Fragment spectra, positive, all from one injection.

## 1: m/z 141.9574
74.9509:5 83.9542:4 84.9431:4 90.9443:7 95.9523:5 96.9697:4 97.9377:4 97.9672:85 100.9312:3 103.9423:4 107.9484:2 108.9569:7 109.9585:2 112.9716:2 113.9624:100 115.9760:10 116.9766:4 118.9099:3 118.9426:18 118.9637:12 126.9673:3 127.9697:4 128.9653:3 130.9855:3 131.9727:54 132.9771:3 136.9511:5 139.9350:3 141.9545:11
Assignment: Reads as inorganic or metal-containing ion. RT = 673 s

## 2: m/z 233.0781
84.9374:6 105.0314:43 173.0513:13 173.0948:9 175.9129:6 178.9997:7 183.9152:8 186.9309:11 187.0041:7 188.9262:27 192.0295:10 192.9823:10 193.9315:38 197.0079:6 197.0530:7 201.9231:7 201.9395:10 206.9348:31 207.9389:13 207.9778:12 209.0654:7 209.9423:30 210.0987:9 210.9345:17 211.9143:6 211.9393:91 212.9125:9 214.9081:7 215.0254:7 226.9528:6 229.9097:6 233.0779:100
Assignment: Composition C11H14NaO4+; not identified further. This ion alone may not settle the call. Much of the strong signal is not assigned to this ion. RT = 677 s

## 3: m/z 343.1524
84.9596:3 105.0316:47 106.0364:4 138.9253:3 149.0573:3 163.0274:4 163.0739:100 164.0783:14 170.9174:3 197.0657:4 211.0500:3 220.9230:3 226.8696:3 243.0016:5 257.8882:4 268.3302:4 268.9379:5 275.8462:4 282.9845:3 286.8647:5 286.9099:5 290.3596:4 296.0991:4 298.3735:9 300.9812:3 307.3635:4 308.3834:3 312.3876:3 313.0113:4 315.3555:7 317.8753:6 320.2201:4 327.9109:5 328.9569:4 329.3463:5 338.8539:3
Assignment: Tentatively Di(propylene glycol) dibenzoate, CC(COCC(C)OC(=O)c1ccccc1)OC(=O)c1ccccc1 (C20H22O5, [M+H]+). Class: Benzene and substituted derivatives. RT = 678 s.
Candidates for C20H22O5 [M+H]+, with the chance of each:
- Di(propylene glycol) dibenzoate, CC(COCC(C)OC(=O)c1ccccc1)OC(=O)c1ccccc1: 0.52
- 2-(2-benzoyloxypropoxy)propyl benzoate, CC(COC(=O)c1ccccc1)OCC(C)OC(=O)c1ccccc1: 0.08
- 3-(3-benzoyloxypropoxy)propyl benzoate, O=C(OCCCOCCCOC(=O)c1ccccc1)c1ccccc1: 0.08
- none of these: 0.32
Peaks:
- 163.0739: C10H11O2+ loss of C10H12O3

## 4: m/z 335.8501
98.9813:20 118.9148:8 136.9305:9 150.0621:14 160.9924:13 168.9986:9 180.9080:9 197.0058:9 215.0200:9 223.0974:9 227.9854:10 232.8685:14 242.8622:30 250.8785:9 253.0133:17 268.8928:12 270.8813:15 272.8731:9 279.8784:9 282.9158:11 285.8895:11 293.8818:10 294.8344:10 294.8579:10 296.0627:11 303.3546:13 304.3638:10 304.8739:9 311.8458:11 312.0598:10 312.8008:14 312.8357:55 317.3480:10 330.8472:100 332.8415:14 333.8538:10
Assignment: Reads as inorganic or metal-containing ion. RT = 678 s

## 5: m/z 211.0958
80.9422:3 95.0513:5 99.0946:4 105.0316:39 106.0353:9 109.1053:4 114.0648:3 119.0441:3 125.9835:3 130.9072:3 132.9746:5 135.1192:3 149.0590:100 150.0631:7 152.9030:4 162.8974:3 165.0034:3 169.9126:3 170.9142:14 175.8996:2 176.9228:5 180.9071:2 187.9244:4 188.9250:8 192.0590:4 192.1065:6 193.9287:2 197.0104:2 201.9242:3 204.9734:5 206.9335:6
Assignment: Likely formula C11H14O4 ([M+H]+, ion C11H15O4+). RT = 680 s.
Candidates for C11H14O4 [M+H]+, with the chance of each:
- 2-(2-Hydroxyethoxy)ethyl benzoate, O=C(OCCOCCO)c1ccccc1: 0.38
- 2-(methoxymethoxy)ethyl benzoate, COCOCCOC(=O)c1ccccc1: 0.11
- none of these: 0.51
Peaks:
- 149.0590: C9H9O2+ loss of C2H6O2

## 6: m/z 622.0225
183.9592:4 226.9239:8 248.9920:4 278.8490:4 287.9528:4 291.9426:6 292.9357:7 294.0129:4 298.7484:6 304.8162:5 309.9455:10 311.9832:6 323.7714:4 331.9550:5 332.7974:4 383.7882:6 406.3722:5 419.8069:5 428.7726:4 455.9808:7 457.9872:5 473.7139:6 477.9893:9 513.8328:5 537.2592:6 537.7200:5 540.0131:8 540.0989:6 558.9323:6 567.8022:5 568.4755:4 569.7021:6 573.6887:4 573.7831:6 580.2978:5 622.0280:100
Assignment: Reads as inorganic or metal-containing ion. RT = 682 s

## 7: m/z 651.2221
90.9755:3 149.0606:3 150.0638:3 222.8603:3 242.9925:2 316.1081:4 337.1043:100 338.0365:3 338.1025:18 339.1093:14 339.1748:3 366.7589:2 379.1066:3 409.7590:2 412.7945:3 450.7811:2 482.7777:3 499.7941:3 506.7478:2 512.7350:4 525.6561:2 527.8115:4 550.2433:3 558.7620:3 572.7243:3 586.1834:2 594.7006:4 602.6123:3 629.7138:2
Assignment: Composition C36H36NaO10+; not identified further. This scan alone may not settle the call. RT = 686 s

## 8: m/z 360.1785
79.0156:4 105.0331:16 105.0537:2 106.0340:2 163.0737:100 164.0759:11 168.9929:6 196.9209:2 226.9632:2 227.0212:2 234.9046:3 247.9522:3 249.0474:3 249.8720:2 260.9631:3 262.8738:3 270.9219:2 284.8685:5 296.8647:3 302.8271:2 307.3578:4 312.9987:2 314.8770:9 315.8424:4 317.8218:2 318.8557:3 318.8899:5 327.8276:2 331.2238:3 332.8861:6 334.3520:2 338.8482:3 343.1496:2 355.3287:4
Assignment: Ion formula probably C20H26NO5+. This scan alone may not settle the call. RT = 690 s.
Peaks:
- 105.0331: C7H5O+
- 163.0737: C10H11O2+ loss of C10H15NO3

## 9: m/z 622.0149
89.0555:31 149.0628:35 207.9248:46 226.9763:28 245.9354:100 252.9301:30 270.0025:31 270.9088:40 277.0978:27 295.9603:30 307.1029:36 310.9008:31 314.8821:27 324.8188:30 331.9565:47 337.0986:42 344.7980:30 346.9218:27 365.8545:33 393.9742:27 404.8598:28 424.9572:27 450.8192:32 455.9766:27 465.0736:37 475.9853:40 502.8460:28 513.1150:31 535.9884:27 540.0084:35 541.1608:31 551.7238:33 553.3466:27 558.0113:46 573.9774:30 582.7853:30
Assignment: Reads as inorganic or metal-containing ion. RT = 691 s

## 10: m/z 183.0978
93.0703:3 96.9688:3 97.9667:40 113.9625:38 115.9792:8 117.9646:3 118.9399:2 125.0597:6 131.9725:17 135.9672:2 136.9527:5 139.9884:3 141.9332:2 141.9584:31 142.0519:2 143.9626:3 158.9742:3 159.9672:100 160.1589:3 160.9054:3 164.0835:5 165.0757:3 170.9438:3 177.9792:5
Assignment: Reads as inorganic or metal-containing ion. RT = 692 s

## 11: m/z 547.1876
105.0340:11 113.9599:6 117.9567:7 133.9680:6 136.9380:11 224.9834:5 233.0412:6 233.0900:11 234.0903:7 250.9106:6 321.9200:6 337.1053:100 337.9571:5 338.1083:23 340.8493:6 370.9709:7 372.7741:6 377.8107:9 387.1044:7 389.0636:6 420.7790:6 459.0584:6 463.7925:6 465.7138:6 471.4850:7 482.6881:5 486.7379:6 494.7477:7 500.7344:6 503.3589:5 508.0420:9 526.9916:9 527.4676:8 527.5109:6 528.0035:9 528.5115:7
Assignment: Ion formula probably C30H31N2O6S+. This scan alone may not settle the call. RT = 695 s.
Peaks:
- 224.9834: C9H5O5S+
- 233.0412: C16H9S+
- 233.0900: C12H13N2O3+
- 234.0903: C16H12NO+
- 337.1053: C20H17O5+
- 387.1044: C24H19O3S+ loss of C6H12N2O3

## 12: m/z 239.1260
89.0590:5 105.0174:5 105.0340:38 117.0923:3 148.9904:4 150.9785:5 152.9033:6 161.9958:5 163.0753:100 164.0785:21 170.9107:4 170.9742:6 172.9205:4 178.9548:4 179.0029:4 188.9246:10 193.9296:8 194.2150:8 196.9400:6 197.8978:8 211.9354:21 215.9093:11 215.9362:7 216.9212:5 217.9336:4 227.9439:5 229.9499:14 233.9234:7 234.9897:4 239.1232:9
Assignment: Composition C13H19O4+; not identified further. This scan alone may not settle the call. RT = 697 s

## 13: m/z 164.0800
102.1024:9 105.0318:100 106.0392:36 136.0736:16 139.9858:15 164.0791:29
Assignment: Fragments with one fitting formula: 106.0392 C5H4N3+. RT = 699 s

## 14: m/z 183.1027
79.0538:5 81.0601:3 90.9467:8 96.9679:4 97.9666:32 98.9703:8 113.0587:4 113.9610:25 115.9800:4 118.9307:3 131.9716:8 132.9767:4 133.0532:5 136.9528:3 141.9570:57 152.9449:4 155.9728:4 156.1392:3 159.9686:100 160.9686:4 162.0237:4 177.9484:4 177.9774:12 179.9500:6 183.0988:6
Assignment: Reads as inorganic or metal-containing ion. RT = 699 s

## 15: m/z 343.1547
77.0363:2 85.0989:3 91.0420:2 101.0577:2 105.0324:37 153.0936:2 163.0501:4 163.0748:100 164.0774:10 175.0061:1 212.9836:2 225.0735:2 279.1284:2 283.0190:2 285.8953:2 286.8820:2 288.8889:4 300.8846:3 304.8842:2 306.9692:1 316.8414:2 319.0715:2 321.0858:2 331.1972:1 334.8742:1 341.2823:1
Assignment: [M+H]+ of C20H22O5; probably Di(propylene glycol) dibenzoate, CC(COCC(C)OC(=O)c1ccccc1)OC(=O)c1ccccc1 or a near isomer. This scan alone may not settle the call. RT = 712 s.
Candidates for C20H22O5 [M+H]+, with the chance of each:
- Di(propylene glycol) dibenzoate, CC(COCC(C)OC(=O)c1ccccc1)OC(=O)c1ccccc1: 0.39
- 2-(2-benzoyloxypropoxy)propyl benzoate, CC(COC(=O)c1ccccc1)OCC(C)OC(=O)c1ccccc1: 0.09
- 3-(3-benzoyloxypropoxy)propyl benzoate, O=C(OCCCOCCCOC(=O)c1ccccc1)c1ccccc1: 0.08
- 2-(1-benzoyloxypropan-2-yloxy)propyl benzoate, CC(COC(=O)c1ccccc1)OC(C)COC(=O)c1ccccc1: 0.07
- none of these: 0.37
Peaks:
- 105.0324: C7H5O+
- 163.0748: C10H11O2+ loss of C10H12O3

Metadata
Source: Homo sapiens
MS platform: maXis
This injection: material: feces
Title: Danone fermentation study
